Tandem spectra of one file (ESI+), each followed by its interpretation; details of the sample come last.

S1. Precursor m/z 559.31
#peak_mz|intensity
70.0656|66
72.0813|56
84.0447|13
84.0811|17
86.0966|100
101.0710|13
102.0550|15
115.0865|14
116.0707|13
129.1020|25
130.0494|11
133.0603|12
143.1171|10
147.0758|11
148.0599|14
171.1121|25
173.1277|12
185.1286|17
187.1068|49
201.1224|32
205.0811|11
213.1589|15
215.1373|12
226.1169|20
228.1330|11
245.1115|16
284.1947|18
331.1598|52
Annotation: By mass alone: 147.0758 C5H11N2O3+, 130.0494 C5H8NO3+, 129.1020 C6H13N2O+, 116.0707 C5H10NO2+, 115.0865 C5H11N2O+, 102.0550 C4H8NO2+, 101.0710 C4H9N2O+, 86.0966 C5H12N+, 84.0811 C5H10N+, 84.0447 C4H6NO+, 72.0813 C4H10N+, 70.0656 C4H8N+. Often a marker: 86.0966 (leucine or isoleucine immonium), 84.0811 (lysine or pipecolate immonium), 70.0656 (proline immonium); isomers are possible. No formula scored well. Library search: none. RT = 505 s

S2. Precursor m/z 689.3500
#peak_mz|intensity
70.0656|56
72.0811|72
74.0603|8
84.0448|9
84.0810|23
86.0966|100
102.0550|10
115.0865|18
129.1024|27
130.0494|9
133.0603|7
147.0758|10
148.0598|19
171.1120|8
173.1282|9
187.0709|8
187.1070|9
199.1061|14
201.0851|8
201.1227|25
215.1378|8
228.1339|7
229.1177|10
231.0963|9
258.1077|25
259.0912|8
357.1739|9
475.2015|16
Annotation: By mass alone: 147.0758 C5H11N2O3+, 130.0494 C5H8NO3+, 129.1024 C6H13N2O+, 115.0865 C5H11N2O+, 102.0550 C4H8NO2+, 86.0966 C5H12N+, 84.0810 C5H10N+, 84.0448 C4H6NO+, 74.0603 C3H8NO+, 72.0811 C4H10N+, 70.0656 C4H8N+. Often a marker: 86.0966 (leucine or isoleucine immonium), 84.0810 (lysine or pipecolate immonium), 70.0656 (proline immonium); isomers are possible. No formula scored well. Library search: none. RT = 506 s

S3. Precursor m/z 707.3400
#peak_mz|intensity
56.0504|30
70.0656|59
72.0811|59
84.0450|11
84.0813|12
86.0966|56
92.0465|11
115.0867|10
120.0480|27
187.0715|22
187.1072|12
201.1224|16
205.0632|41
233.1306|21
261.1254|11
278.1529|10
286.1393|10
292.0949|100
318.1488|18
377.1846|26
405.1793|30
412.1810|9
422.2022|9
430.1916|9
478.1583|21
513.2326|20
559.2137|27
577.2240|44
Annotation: By mass alone: 115.0867 C5H11N2O+, 86.0966 C5H12N+, 84.0813 C5H10N+, 84.0450 C4H6NO+, 72.0811 C4H10N+, 70.0656 C4H8N+. Often a marker: 86.0966 (leucine or isoleucine immonium), 70.0656 (proline immonium); isomers are possible. No formula scored well. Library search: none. RT = 507 s

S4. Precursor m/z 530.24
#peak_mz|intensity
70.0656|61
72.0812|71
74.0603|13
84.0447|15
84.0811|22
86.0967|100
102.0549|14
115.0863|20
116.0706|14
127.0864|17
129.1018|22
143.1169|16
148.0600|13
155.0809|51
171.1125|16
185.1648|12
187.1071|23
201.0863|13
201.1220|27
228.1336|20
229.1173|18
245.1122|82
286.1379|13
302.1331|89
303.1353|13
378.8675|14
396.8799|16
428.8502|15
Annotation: By mass alone: 127.0864 C6H11N2O+, 116.0706 C5H10NO2+, 115.0863 C5H11N2O+, 102.0549 C4H8NO2+, 86.0967 C5H12N+, 84.0811 C5H10N+, 84.0447 C4H6NO+, 74.0603 C3H8NO+, 72.0812 C4H10N+, 70.0656 C4H8N+. Often a marker: 86.0967 (leucine or isoleucine immonium), 84.0811 (lysine or pipecolate immonium), 84.0447 (glutamate or glutamine fragment); isomers are possible. No formula scored well. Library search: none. RT = 508 s

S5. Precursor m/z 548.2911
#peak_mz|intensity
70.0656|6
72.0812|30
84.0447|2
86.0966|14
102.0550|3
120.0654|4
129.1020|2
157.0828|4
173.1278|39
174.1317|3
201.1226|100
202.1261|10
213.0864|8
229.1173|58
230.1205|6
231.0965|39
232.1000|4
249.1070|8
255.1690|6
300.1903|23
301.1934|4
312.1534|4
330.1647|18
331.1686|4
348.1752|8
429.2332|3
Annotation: By mass alone: 86.0966 C5H12N+, 72.0812 C4H10N+, 70.0656 C4H8N+. No formula scored well. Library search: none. RT = 510 s

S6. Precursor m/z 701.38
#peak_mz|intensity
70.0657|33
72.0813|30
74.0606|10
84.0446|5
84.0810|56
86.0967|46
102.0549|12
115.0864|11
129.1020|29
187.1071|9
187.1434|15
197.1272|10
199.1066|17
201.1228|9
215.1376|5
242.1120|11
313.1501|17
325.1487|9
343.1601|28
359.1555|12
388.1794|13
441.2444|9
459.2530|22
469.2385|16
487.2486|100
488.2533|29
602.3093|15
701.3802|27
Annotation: By mass alone: 129.1020 C6H13N2O+, 115.0864 C5H11N2O+, 102.0549 C4H8NO2+, 86.0967 C5H12N+, 84.0810 C5H10N+, 84.0446 C4H6NO+, 74.0606 C3H8NO+, 72.0813 C4H10N+, 70.0657 C4H8N+. Often a marker: 86.0967 (leucine or isoleucine immonium), 84.0810 (lysine or pipecolate immonium), 70.0657 (proline immonium); isomers are possible. No formula scored well. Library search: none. RT = 511 s

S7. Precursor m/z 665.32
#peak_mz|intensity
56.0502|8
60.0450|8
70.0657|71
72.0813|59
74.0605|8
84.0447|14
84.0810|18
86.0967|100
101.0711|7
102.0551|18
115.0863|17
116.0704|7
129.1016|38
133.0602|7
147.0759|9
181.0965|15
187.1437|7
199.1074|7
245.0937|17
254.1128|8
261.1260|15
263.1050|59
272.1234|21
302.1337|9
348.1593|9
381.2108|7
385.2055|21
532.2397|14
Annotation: By mass alone: 147.0759 C5H11N2O3+, 116.0704 C5H10NO2+, 115.0863 C5H11N2O+, 102.0551 C4H8NO2+, 101.0711 C4H9N2O+, 86.0967 C5H12N+, 84.0810 C5H10N+, 84.0447 C4H6NO+, 74.0605 C3H8NO+, 72.0813 C4H10N+, 70.0657 C4H8N+, 60.0450 C2H6NO+. Often a marker: 86.0967 (leucine or isoleucine immonium), 84.0810 (lysine or pipecolate immonium), 70.0657 (proline immonium); isomers are possible. No formula scored well. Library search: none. RT = 511 s

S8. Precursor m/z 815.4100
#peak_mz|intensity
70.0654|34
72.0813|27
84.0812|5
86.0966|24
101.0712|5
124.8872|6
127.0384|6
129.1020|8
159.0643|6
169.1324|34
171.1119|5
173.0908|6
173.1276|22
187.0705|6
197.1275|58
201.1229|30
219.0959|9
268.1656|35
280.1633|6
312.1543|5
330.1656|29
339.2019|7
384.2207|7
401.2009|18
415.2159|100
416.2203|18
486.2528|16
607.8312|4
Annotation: By mass alone: 129.1020 C6H13N2O+, 101.0712 C4H9N2O+, 86.0966 C5H12N+, 84.0812 C5H10N+, 72.0813 C4H10N+, 70.0654 C4H8N+. Often a marker: 86.0966 (leucine or isoleucine immonium), 70.0654 (proline immonium); isomers are possible. No formula scored well. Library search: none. RT = 511 s

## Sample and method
Source: Nostoc punctiforme
Acquired on: Q Exactive
Study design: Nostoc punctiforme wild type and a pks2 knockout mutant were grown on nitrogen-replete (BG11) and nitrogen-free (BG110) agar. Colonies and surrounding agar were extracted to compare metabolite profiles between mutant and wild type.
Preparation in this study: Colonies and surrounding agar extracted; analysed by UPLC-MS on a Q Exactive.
Genotype: pks2 knockout
Extract: agar surrounding colonies
Strain: ATCC 29133 (PCC 73102)
Data set: Nostoc punctiforme ATCC 29133
